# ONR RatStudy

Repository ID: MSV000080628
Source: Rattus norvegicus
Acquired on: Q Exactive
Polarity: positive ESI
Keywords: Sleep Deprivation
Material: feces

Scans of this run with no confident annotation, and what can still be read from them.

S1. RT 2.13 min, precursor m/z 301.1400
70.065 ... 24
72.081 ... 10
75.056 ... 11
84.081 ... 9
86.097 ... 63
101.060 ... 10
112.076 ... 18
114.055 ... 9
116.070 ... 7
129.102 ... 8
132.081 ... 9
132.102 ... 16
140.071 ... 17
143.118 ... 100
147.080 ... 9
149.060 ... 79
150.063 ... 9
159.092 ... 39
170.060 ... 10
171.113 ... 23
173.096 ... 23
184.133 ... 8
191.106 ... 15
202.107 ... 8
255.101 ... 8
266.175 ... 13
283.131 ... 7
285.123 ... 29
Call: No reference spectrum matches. Ranked ion formulas (unconfirmed): C13H21N2O6+ (91% of fragment height); C14H17N6O2+ (96% of fragment height). Small ions: 132.081 C9H10N+, 116.070 C5H10NO2+, 114.055 C5H8NO2+, 86.097 C5H12N+, 84.081 C5H10N+, 75.056 C2H7N2O+, 72.081 C4H10N+, 70.065 C4H8N+. Often a marker: 86.097 (leucine or isoleucine immonium), 70.065 (proline immonium); isomers are possible.

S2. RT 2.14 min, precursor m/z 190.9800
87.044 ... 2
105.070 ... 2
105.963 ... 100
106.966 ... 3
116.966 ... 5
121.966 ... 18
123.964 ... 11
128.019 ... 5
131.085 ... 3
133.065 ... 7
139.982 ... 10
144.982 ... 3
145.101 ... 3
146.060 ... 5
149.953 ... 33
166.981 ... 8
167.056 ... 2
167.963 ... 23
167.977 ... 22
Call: Likely inorganic or metal-containing ion. (p = 0.80)

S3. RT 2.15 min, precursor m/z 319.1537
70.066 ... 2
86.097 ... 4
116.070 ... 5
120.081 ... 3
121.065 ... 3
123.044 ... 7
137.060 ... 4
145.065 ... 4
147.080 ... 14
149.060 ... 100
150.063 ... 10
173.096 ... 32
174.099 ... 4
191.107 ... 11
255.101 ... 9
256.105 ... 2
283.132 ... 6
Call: Tentative composition C18H23O5+. (p = 0.70).
Peaks:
- m/z 123.044 C7H7O2+
- m/z 145.065 C10H9O+
- m/z 147.080 C10H11O+
- m/z 149.060 C9H9O2+
- m/z 173.096 C12H13O+
- m/z 191.107 C12H15O2+
- m/z 255.101 C16H15O3+
- m/z 283.132 C18H19O3+
